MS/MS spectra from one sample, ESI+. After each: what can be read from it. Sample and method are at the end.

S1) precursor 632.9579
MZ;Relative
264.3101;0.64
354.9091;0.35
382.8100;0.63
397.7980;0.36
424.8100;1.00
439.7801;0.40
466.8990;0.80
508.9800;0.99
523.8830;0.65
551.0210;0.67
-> Reads as inorganic or metal-containing ion. Elutes at 48.5 min.

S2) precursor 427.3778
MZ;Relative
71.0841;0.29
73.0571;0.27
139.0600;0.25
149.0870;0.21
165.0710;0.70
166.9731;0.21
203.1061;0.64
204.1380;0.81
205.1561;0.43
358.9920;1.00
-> The ion is C26H51O4+. This scan alone may not settle the call. Much of the strong signal is not assigned to this ion. Elutes at 48.4 min.

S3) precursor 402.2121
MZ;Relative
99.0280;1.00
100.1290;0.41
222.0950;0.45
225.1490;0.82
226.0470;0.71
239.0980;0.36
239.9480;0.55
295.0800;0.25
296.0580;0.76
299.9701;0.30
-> Reads as siloxane background ion. This scan alone may not settle the call. Elutes at 48.4 min.

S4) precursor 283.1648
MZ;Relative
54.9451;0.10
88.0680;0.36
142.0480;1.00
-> Tentative composition C14H23N2O4+. This scan alone may not settle the call. Much of the strong signal is not assigned to this ion. Elutes at 48.4 min.

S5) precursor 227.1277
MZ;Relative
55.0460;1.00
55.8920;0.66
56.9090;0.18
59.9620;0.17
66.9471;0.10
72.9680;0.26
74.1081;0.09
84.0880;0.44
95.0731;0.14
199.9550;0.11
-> The ion is C12H19O4+. This scan alone may not settle the call. Much of the strong signal is not assigned to this ion. Elutes at 48.4 min.

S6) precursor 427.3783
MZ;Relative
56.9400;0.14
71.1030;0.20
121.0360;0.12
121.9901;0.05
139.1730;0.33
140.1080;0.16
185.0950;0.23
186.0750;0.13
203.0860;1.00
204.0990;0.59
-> Tentative composition C26H51O4+. Much of the strong signal is not assigned to this ion. Elutes at 48.4 min.

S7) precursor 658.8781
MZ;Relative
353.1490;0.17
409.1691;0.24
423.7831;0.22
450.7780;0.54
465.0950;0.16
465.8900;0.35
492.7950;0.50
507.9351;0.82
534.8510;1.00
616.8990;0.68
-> Reads as inorganic or metal-containing ion. Elutes at 48.4 min.

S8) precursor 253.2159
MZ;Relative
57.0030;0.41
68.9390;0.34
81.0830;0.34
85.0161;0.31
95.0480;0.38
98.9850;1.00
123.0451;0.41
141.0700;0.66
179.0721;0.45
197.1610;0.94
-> Tentative composition C16H29O2+. The call may need more than this one scan. Much of the strong signal is not assigned to this ion. Elutes at 48.5 min.

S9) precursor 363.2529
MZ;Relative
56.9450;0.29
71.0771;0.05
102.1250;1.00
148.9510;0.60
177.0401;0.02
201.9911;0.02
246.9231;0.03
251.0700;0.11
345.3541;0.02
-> Tentative composition C22H35O4+. Much of the strong signal is not assigned to this ion. Elutes at 48.4 min.

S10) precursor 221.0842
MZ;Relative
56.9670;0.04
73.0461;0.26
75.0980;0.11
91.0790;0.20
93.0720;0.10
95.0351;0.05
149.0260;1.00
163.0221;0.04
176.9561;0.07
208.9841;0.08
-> Tentative composition C9H17O4S+. Elutes at 48.4 min.
Assigned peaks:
149.0260 = C5H9O3S+ (C4H8O lost)

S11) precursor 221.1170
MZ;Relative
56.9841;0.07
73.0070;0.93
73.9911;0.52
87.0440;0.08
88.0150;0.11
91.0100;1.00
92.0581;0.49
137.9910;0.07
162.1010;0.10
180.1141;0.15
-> Tentative composition C13H17O3+. Much of the strong signal is not assigned to this ion. Elutes at 48.5 min.

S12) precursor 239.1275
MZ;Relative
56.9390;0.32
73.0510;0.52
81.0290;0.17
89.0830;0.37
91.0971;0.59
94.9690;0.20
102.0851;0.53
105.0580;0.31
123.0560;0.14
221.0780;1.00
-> No confident match or formula. Elutes at 48.5 min.

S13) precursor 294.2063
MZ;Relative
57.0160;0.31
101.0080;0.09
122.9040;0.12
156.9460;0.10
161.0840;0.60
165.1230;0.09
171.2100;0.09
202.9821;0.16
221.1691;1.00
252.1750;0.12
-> Tentative composition C17H28NO3+. Much of the strong signal is not assigned to this ion. Elutes at 48.4 min.

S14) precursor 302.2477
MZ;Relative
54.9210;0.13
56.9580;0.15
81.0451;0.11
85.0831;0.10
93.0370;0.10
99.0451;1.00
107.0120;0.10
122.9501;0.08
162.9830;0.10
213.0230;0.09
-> Tentative composition C20H32NO+. Much of the strong signal is not assigned to this ion. Elutes at 48.5 min.

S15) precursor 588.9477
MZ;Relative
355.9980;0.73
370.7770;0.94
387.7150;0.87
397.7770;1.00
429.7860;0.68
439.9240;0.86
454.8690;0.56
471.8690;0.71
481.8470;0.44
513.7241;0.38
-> Reads as inorganic or metal-containing ion. Elutes at 48.4 min.

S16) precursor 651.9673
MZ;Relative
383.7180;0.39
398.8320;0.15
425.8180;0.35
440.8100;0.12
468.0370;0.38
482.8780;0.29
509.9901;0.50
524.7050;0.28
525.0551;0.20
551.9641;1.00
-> Reads as inorganic or metal-containing ion. Elutes at 48.4 min.

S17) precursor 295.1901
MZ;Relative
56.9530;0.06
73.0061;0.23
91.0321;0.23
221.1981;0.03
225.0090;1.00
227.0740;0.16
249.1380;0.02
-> Reads as siloxane background ion. This scan alone may not settle the call. Elutes at 48.4 min.

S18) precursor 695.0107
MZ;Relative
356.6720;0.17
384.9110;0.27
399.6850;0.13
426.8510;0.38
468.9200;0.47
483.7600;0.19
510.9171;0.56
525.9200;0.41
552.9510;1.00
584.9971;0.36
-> Reads as inorganic or metal-containing ion. Elutes at 48.5 min.

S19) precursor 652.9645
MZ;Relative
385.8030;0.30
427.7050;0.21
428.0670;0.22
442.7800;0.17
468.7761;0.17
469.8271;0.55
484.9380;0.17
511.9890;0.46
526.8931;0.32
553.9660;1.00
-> Reads as inorganic or metal-containing ion. Elutes at 48.4 min.

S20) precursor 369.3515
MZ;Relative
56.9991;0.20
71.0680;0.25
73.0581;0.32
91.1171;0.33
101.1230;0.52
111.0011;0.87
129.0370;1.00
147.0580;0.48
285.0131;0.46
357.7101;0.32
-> Tentative composition C27H45+. Possibly formed in the source. Much of the strong signal is not assigned to this ion. Elutes at 48.4 min.

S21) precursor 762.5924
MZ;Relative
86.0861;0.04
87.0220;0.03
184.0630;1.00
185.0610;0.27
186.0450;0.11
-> Tentative composition C42H83NO8P+. The selected precursor is its M+2 isotope peak. Elutes at 48.4 min.

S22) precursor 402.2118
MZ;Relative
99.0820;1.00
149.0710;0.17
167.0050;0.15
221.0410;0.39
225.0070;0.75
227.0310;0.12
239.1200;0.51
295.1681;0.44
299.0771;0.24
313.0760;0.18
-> Reads as siloxane background ion. This scan alone may not settle the call. Elutes at 48.4 min.

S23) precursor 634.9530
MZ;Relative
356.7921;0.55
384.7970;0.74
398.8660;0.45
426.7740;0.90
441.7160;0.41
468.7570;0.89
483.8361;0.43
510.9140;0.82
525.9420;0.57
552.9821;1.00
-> Reads as inorganic or metal-containing ion. Elutes at 48.5 min.

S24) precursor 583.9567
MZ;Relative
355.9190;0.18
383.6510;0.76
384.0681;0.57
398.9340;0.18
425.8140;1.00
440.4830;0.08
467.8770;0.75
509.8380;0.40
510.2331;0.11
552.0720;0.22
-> Reads as inorganic or metal-containing ion. Elutes at 48.4 min.

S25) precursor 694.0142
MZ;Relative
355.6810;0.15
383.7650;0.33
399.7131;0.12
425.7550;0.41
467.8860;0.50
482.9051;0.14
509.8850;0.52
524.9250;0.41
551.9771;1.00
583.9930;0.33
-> Reads as inorganic or metal-containing ion. Elutes at 48.4 min.

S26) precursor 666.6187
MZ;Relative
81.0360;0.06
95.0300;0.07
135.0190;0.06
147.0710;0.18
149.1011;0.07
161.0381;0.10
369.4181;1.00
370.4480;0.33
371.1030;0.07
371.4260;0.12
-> The ion is C45H80NO2+. This scan alone may not settle the call. Much of the strong signal is not assigned to this ion. Elutes at 48.5 min.

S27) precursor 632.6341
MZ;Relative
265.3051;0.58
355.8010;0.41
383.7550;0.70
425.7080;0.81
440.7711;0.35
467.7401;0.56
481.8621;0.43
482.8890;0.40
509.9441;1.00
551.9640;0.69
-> Reads as inorganic or metal-containing ion. Elutes at 48.4 min.

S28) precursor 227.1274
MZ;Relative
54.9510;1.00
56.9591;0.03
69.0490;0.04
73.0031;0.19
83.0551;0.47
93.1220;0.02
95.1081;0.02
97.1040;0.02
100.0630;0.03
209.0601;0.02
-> Tentative composition C12H19O4+. This scan alone may not settle the call. Much of the strong signal is not assigned to this ion. Elutes at 48.4 min.

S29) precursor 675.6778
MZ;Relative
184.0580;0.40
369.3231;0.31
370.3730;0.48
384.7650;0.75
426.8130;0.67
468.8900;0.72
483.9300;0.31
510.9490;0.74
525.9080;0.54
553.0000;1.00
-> Reads as inorganic or metal-containing ion. Elutes at 48.4 min.

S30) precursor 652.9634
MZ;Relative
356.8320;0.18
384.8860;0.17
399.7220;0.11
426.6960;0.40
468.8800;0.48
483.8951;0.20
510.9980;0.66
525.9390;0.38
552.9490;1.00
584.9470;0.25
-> Reads as inorganic or metal-containing ion. Elutes at 48.4 min.

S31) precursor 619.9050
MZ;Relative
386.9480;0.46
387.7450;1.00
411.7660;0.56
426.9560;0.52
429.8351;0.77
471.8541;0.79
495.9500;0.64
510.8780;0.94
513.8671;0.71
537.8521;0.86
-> Reads as inorganic or metal-containing ion. Elutes at 48.4 min.

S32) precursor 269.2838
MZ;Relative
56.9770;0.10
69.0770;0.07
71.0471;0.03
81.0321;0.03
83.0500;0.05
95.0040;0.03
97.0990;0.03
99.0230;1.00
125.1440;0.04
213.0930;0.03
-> Tentative composition C18H37O+. Elutes at 48.4 min.

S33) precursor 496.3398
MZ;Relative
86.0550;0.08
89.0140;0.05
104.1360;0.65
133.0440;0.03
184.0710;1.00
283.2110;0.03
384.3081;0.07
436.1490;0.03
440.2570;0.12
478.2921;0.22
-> Tentative composition C24H51NO7P+. Elutes at 48.4 min.

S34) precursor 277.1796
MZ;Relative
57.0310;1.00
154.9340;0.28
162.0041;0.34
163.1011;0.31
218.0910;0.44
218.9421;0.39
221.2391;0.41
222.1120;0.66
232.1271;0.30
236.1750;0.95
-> Tentative composition C17H25O3+. Another ion of the same compound would help confirm this. Much of the strong signal is not assigned to this ion. Elutes at 48.5 min.

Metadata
Organism: Homo sapiens
Instrument: Orbitrap Eclipse
Material: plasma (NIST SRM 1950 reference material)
Method: MS/MS in quadrupole linear ion trap
Title: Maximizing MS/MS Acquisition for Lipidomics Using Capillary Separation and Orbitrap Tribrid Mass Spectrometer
